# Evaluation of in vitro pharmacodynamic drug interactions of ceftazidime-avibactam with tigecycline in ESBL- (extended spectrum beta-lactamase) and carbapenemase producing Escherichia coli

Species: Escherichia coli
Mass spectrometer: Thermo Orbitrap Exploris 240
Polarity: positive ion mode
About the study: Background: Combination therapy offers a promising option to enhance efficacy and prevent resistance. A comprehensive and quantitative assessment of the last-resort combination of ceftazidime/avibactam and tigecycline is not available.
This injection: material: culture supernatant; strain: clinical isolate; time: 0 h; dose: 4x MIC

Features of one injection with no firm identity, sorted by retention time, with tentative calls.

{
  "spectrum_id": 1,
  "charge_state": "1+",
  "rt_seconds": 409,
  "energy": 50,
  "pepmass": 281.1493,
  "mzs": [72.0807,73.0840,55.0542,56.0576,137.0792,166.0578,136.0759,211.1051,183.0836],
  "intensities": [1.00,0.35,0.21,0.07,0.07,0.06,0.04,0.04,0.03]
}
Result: [M+H]+ of C14H20N2O4; probably Val-Tyr, CC(C)C(N)C(=O)NC(Cc1ccc(O)cc1)C(=O)O or a near isomer. Class: Carboxylic acids and derivatives.
Assigned peaks: 136.0759: C8H10NO+; 72.0807: C4H10N+; 55.0542: C4H7+
Structure candidates for C14H20N2O4 [M+H]+, most likely first: Val-Tyr, CC(C)C(N)C(=O)NC(Cc1ccc(O)cc1)C(=O)O (72%); not listed (28%)

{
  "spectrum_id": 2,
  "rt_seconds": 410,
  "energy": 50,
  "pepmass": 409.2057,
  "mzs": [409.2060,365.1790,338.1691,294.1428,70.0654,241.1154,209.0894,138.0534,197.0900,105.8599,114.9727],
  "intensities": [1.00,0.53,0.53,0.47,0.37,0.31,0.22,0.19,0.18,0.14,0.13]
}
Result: C17H30N4NaO6+; most likely C17H30N4O6 as [M+Na]+. No structure assigned.
Assigned peaks: 409.2060: C17H30N4NaO6+ precursor; 365.1790: C15H26N4NaO5+ loss of C2H4O; 338.1691: C14H25N3NaO5+ loss of C3H5NO; 294.1428: C12H21N3NaO4+; 241.1154: C9H18N2NaO4+; 209.0894: C8H14N2NaO3+; 197.0900: C7H14N2NaO3+; 138.0534: C5H6N4O+•; 70.0654: C4H8N+
Structure candidates for C17H30N4O6 [M+Na]+, most likely first: CC(NC(=O)C1CCCN1C(=O)C(NC(=O)C(N)C(C)O)C(C)C)C(=O)O (in silico) (19%); CC(C)C(NC(=O)C(N)C(C)O)C(=O)N1CCCC1C(=O)N(C)CC(=O)O (8%); not listed (73%)

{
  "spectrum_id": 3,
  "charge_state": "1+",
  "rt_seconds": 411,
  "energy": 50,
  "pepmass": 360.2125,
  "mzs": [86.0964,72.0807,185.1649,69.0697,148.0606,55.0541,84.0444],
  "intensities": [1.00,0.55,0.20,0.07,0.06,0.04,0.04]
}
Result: Tentatively Ile-Val-Glu, CCC(C)C(N)C(=O)NC(C(=O)NC(CCC(=O)O)C(=O)O)C(C)C or a related isomer (C16H29N3O6, [M+H]+). Class: Polypeptides.
Assigned peaks: 185.1649: C10H21N2O+; 148.0606: C5H10NO4+; 86.0964: C5H12N+; 72.0807: C4H10N+; 69.0697: C5H9+; 55.0541: C4H7+
Structure candidates for C16H29N3O6 [M+H]+, most likely first: Ile-Val-Glu, CCC(C)C(N)C(=O)NC(C(=O)NC(CCC(=O)O)C(=O)O)C(C)C (42%); Leu-Val-Glu, CC(C)CC(N)C(=O)NC(C(=O)NC(CCC(=O)O)C(=O)O)C(C)C (6%); Val-Ile-Glu, CCC(C)C(NC(=O)C(N)C(C)C)C(=O)NC(CCC(=O)O)C(=O)O (4%); not listed (48%)

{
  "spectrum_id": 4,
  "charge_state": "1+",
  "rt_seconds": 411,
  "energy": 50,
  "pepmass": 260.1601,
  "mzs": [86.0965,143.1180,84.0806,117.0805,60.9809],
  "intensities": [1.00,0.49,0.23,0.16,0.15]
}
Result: Tentatively Gly-Ile-Ala, CCC(C)C(NC(=O)CN)C(=O)NC(C)C(=O)O or a related isomer (C11H21N3O4, [M+H]+). Class: Carboxylic acids and derivatives.
Assigned peaks: 143.1180: C7H15N2O+; 86.0965: C5H12N+; 84.0806: C5H10N+
Structure candidates for C11H21N3O4 [M+H]+, most likely first: Gly-Ile-Ala, CCC(C)C(NC(=O)CN)C(=O)NC(C)C(=O)O (53%); Gly-Leu-Ala, CC(C)CC(NC(=O)CN)C(=O)NC(C)C(=O)O (7%); Ile-Gly-Ala, CCC(C)C(N)C(=O)NCC(=O)NC(C)C(=O)O (3%); not listed (37%)

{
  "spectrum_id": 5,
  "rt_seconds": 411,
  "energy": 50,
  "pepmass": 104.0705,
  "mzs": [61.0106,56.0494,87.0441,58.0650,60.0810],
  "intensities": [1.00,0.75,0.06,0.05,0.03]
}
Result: C4H10NO2+; most likely C4H9NO2 as [M+H]+. No structure assigned. Some main peaks are unassigned, so the spectrum may be mixed.

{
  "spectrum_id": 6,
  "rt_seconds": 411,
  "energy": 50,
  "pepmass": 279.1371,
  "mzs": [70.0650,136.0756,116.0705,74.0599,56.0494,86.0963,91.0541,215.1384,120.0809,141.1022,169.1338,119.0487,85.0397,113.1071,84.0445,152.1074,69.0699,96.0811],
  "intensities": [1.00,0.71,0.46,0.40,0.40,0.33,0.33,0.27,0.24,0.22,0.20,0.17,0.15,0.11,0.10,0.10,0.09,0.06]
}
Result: C11H23N2O4S+; most likely C11H22N2O4S as [M+H]+. No structure assigned. Class: Carboxylic acids and derivatives.
Assigned peaks: 215.1384: C10H19N2O3+ loss of CH4OS; 169.1338: C9H17N2O+; 152.1074: C9H14NO+; 141.1022: C7H13N2O+; 136.0756: C8H10NO+; 120.0809: C8H10N+; 119.0487: C8H7O+; 116.0705: C5H10NO2+; 113.1071: C6H13N2+; 96.0811: C6H10N+; 91.0541: C7H7+; 86.0963: C5H12N+; 85.0397: C3H5N2O+; 84.0445: C4H6NO+; 74.0599: C3H8NO+; 70.0650: C4H8N+; 69.0699: C5H9+; 56.0494: C3H6N+

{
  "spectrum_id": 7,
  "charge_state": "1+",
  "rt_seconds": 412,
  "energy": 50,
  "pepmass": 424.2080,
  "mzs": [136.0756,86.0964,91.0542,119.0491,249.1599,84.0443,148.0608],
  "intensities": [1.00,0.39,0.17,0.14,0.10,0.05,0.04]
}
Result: Tentatively Tyr-Ile-Glu, CCC(C)C(NC(=O)C(N)Cc1ccc(O)cc1)C(=O)NC(CCC(=O)O)C(=O)O or a related isomer (C20H29N3O7, [M+H]+). Class: Polypeptides.
Assigned peaks: 249.1599: C14H21N2O2+; 148.0608: C5H10NO4+; 136.0756: C8H10NO+; 119.0491: C8H7O+; 91.0542: C7H7+; 86.0964: C5H12N+; 84.0443: C4H6NO+
Structure candidates for C20H29N3O7 [M+H]+, most likely first: Tyr-Leu-Glu, CC(C)CC(NC(=O)C(N)Cc1ccc(O)cc1)C(=O)NC(CCC(=O)O)C(=O)O (30%); Tyr-Ile-Glu, CCC(C)C(NC(=O)C(N)Cc1ccc(O)cc1)C(=O)NC(CCC(=O)O)C(=O)O (5%); Tyr-Glu-Leu, CC(C)CC(NC(=O)C(CCC(=O)O)NC(=O)C(N)Cc1ccc(O)cc1)C(=O)O (3%); not listed (62%)

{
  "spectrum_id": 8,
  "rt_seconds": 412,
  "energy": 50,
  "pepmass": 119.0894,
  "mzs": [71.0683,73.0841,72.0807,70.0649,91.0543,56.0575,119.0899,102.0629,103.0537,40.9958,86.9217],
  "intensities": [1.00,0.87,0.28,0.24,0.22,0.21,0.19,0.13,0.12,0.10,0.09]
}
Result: Composition C5H12NO2+; not identified further. What was isolated is the M+1 isotope of that ion.
